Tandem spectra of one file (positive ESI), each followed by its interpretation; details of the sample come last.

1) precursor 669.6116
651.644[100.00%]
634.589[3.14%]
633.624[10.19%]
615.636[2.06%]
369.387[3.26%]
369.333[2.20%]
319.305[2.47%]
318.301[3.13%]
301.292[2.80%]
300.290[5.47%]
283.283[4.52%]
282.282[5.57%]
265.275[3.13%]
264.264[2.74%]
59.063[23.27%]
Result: Best ion formula, uncertain: C40H81N2O5+. This ion alone may not settle the call. RT = 8.7 min

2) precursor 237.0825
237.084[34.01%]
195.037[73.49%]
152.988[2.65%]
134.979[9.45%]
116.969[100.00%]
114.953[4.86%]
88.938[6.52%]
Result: Reads as calcium adduct ion (CaC8H21O3S+). RT = 8.8 min

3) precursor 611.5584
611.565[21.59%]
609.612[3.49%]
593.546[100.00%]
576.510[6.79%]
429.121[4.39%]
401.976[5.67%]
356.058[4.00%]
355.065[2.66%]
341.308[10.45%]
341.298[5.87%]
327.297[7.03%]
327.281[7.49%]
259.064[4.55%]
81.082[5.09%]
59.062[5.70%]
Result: Composition C38H75O5+; not identified further. This scan alone may not settle the call. RT = 8.8 min

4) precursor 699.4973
699.498[100.00%] = precursor
682.580[1.05%]
682.497[1.40%]
681.665[1.05%]
664.569[6.41%]
646.562[2.05%]
646.547[1.03%]
638.661[1.36%]
620.631[1.34%]
601.516[29.27%] = C37H70NaO4+
579.586[1.94%]
579.531[23.57%] = C35H72NaO4+
578.530[0.97%]
564.503[1.28%]
550.476[3.15%]
371.358[1.04%]
370.356[36.94%]
369.401[0.78%]
369.352[22.73%]
368.339[0.77%]
301.283[1.05%]
244.211[0.84%]
243.212[1.47%]
229.194[1.53%]
217.191[1.09%]
203.181[0.86%]
195.038[1.22%]
175.147[1.60%] = C13H19+
165.163[1.00%]
161.133[2.22%] = C12H17+
148.117[1.15%]
147.114[2.12%]
135.119[1.02%]
121.101[1.33%]
120.971[0.81%]
109.102[0.84%]
Result: Likely the lipid PA 34:0 (C37H73O8P, [M+Na]+). RT = 8.8 min

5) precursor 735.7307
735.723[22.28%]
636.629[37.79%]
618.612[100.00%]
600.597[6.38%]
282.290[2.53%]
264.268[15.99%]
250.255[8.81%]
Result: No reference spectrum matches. Ranked ion formulas (unconfirmed): C47H95N2O3+, score 0.11. RT = 8.8 min

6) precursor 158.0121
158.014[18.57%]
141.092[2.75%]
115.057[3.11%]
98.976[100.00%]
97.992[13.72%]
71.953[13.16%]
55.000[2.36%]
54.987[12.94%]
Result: Likely inorganic or metal-containing ion. RT = 8.8 min

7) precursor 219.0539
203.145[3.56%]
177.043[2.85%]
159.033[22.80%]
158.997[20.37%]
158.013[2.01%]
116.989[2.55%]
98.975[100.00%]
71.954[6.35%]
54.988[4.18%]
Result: Likely metal adduct ion. RT = 8.8 min

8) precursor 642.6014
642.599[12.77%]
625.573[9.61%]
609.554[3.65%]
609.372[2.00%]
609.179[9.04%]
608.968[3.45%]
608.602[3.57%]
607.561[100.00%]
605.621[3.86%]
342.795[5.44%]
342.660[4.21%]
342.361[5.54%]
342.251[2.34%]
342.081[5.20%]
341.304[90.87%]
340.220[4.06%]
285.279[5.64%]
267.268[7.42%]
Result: Composition C39H80NO5+; not identified further. This scan alone may not settle the call. RT = 8.9 min

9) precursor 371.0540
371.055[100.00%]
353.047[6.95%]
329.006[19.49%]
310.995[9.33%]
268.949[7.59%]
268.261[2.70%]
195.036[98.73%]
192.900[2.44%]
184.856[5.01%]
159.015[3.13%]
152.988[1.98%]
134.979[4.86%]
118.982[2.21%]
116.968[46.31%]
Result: Likely metal adduct ion. RT = 8.9 min

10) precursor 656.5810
656.580[100.00%] = precursor
639.567[3.09%]
621.435[1.86%]
610.580[5.11%] = C38H76NO4+
610.553[3.20%]
591.385[2.11%]
579.569[1.64%]
579.529[15.77%]
551.493[34.84%]
523.490[1.28%]
523.463[2.27%]
495.427[2.21%]
467.398[2.95%]
439.375[12.55%]
411.350[7.03%] = C25H47O4+
411.332[3.18%]
383.314[62.40%] = C23H43O4+
355.283[21.20%]
344.328[2.19%]
343.308[1.84%]
342.308[1.84%]
341.305[8.56%] = C21H41O3+
313.274[4.25%] = C19H37O3+
309.041[2.12%]
239.243[2.21%]
Result: Composition C39H78NO6+; not identified further. Class: Glycerolipids. This scan alone may not settle the call. RT = 8.9 min

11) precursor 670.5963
670.598[100.00%] = precursor
653.576[11.84%] = C40H77O6+
653.521[1.60%]
647.567[1.09%]
647.450[1.79%]
635.588[35.55%]
579.548[2.75%]
579.513[1.60%]
565.526[2.76%]
565.502[1.09%]
537.489[4.79%] = C34H65O4+
523.467[1.22%]
453.387[1.07%]
441.290[1.44%]
411.345[4.16%]
397.356[1.09%]
397.332[8.78%] = C24H45O4+
383.317[4.21%] = C23H43O4+
371.349[1.15%]
370.353[5.98%]
369.345[8.08%]
369.301[2.01%]
341.305[51.95%] = C21H41O3+
313.275[46.36%] = C19H37O3+
Result: Best ion formula, uncertain: C40H80NO6+. Class: Glycerolipids. RT = 9.0 min

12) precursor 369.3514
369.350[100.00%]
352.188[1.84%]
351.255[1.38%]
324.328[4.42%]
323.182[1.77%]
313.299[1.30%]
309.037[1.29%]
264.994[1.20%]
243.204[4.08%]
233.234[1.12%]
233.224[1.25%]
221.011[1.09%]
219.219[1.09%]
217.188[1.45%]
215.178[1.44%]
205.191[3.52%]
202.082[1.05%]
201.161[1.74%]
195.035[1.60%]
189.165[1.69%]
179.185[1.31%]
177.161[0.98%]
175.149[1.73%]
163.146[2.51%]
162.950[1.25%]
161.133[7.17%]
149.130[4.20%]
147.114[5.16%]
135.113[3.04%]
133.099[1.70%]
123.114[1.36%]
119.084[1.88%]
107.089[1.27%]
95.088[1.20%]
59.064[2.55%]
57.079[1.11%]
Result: Composition C27H45+; not identified further. May be an in-source fragment. RT = 9.1 min

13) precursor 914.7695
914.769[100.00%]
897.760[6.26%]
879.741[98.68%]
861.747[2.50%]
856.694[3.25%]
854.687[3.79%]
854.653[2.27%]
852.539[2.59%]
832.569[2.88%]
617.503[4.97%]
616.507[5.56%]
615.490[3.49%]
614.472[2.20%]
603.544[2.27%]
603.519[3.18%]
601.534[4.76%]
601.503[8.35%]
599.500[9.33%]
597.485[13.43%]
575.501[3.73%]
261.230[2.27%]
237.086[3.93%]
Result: Best ion formula, uncertain: C57H102NO7+. The selected precursor is its M+2 isotope peak. RT = 9.2 min

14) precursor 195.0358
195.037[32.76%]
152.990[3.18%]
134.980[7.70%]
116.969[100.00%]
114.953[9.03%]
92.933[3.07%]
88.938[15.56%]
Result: Likely inorganic or metal-containing ion. RT = 9.2 min

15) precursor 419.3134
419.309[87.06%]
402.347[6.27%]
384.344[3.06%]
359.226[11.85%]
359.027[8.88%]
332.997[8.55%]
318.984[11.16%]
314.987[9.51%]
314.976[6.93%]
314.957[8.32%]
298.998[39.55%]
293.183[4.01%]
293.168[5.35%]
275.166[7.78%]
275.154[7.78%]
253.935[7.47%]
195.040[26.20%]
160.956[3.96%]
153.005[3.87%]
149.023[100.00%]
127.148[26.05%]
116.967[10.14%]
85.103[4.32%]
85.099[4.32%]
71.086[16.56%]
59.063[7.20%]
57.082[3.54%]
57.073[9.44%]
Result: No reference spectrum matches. No confident formula. Low-mass fragments fit 127.148 C9H19+, 71.086 C5H11+. RT = 9.2 min

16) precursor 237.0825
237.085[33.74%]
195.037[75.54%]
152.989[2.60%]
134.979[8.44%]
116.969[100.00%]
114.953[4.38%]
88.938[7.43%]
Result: Reads as calcium adduct ion (CaC8H21O3S+). RT = 9.3 min

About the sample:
Species: Homo sapiens
Study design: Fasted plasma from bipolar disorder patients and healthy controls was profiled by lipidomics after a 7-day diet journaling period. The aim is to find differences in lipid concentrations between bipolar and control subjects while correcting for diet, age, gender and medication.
Sample metadata: method: positive mode QTOF; clinical group: healthy control; material: fasted plasma
Dataset: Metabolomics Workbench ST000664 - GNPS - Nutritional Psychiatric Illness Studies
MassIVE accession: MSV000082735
